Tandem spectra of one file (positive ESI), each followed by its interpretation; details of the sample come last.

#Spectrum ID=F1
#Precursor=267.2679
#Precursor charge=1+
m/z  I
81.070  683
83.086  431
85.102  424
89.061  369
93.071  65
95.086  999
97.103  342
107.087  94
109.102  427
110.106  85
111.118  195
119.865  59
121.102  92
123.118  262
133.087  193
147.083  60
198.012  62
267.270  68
Ion formula C18H35O+; adduct and structure open. A better scan would help confirm this. Estimated probability 0.98. Retention 0.2 min.
Fragment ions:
267.270: precursor
121.102: C9H13+ (loss of C9H22O)
111.118: C8H15+ (loss of C10H20O)
95.086: C7H11+ (loss of C11H24O)
93.071: C7H9+ (loss of C11H26O)
85.102: C6H13+ (loss of C12H22O)
83.086: C6H11+ (loss of C12H24O)
81.070: C6H9+ (loss of C12H26O)

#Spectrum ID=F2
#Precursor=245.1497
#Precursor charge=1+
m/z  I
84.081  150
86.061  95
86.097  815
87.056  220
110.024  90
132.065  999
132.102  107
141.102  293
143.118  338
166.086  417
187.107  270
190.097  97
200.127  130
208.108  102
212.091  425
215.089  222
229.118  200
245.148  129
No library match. Formula candidates: C11H21N2O4+ (81% of fragment height). Low-mass fragments fit 132.065 C5H10NO3+, 87.056 C3H7N2O+, 86.097 C5H12N+, 86.061 C4H8NO+, 84.081 C5H10N+. Possible markers: 86.097 (leucine or isoleucine immonium), 84.081 (lysine or pipecolate immonium). Retention 0.5 min.

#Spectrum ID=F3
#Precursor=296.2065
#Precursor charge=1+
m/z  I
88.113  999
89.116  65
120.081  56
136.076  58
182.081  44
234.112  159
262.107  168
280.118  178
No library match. Formula candidates: C13H30NO6+ (48% of fragment height). Low-mass fragments fit 88.113 C5H14N+. Retention 0.5 min.

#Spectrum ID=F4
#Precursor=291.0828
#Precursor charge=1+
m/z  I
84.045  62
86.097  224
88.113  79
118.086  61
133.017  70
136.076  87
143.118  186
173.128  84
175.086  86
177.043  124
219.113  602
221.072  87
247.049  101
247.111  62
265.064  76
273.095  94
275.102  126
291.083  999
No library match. No formula scored well. Low-mass fragments fit 118.086 C5H12NO2+, 88.113 C5H14N+, 86.097 C5H12N+, 84.045 C4H6NO+. Possible markers: 86.097 (leucine or isoleucine immonium). Retention 0.5 min.

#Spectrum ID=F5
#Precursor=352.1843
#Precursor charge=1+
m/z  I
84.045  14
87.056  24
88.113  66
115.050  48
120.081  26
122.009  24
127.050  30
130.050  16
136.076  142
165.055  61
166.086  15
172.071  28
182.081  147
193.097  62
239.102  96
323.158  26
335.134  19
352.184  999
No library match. No formula scored well. Low-mass fragments fit 172.071 C6H10N3O3+, 130.050 C5H8NO3+, 127.050 C5H7N2O2+, 120.081 C8H10N+, 115.050 C4H7N2O2+, 88.113 C5H14N+, 87.056 C3H7N2O+, 84.045 C4H6NO+. Possible markers: 120.081 (phenylalanine immonium). Retention 0.6 min.

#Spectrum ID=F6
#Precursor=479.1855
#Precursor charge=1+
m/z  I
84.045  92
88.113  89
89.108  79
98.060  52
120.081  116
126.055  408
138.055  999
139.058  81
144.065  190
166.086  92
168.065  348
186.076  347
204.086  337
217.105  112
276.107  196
[M+H-H2O]+ of C19H32N2O13; probably (NAG)(NAM)-None, CC(=O)NC1C(OC2C(CO)OC(O)C(NC(C)=O)C2OC(C)C(=O)O)OC(CO)C(O)C1O or a near isomer. Class: Organooxygen compounds. Estimated probability 0.80. Retention 0.6 min.
Possible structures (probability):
(NAG)(NAM)-None, CC(=O)NC1C(OC2C(CO)OC(O)C(NC(C)=O)C2OC(C)C(=O)O)OC(CO)C(O)C1O as [M+H-H2O]+, p=47%
(NAG)(anNAM)-None, CC(=O)NC1C(OC2C3COC(O3)C(NC(C)=O)C2OC(C)C(=O)O)OC(CO)C(O)C1O as [M+H]+, p=7%
beta-MurNAc-(1->4)-GlcpNAc, CC(=O)NC1C(O)OC(CO)C(OC2OC(CO)C(O)C(OC(C)C(=O)O)C2NC(C)=O)C1O as [M+H-H2O]+, p=7%
CC(=O)NC1C(OC(=O)C(C)OC2C(O)C(CO)OC(O)C2NC(C)=O)OC(CO)C(O)C1O as [M+H-H2O]+, p=3%
something else, p=36%
Fragment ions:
276.107: C11H18NO7+
204.086: C8H14NO5+
186.076: C8H12NO4+
168.065: C8H10NO3+
166.086: C9H12NO2+
144.065: C6H10NO3+
138.055: C7H8NO2+
126.055: C6H8NO2+
120.081: C8H10N+
98.060: C5H8NO+
89.108: C4H13N2+
88.113: C5H14N+
84.045: C4H6NO+

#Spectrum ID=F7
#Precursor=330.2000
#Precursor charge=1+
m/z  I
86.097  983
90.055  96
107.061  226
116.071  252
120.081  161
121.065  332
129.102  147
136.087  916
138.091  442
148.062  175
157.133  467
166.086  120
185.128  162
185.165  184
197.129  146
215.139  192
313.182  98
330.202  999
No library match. No formula scored well. Low-mass fragments fit 136.087 C7H10N3+, 120.081 C8H10N+, 116.071 C5H10NO2+, 107.061 C6H7N2+, 90.055 C3H8NO2+, 86.097 C5H12N+. Possible markers: 120.081 (phenylalanine immonium), 86.097 (leucine or isoleucine immonium). Retention 0.6 min.

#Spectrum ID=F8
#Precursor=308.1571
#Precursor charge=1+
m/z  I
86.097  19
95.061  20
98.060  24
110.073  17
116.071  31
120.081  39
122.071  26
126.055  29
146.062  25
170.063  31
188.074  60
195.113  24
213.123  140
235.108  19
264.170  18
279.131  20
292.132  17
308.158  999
Tentative composition C13H23N3NaO4+. Estimated probability 0.53. Retention 0.6 min.
Fragment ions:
308.158: precursor
279.131: C12H20N2NaO4+ (loss of CH3N)
264.170: C12H23N3NaO2+ (loss of CO2)
235.108: C12H15N2O3+ (loss of CH8NNaO)
213.123: C10H17N2O3+ (loss of C3H6NNaO)
195.113: C10H15N2O2+ (loss of C3H8NNaO2)
126.055: C6H8NO2+ (loss of C7H15N2NaO2)
122.071: C6H8N3+ (loss of C7H15NaO4)
120.081: C8H10N+ (loss of C5H13N2NaO4)
116.071: C5H10NO2+ (loss of C8H13N2NaO2)
98.060: C5H8NO+
95.061: C5H7N2+
86.097: C5H12N+

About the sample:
Organism: Homo sapiens
Instrument: Q Exactive
Preparation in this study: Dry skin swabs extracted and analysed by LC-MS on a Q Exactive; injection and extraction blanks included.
This injection: clinical group: post rupture; time: 10 days since placement; material: skin swab, left hip (dry swab)
Title: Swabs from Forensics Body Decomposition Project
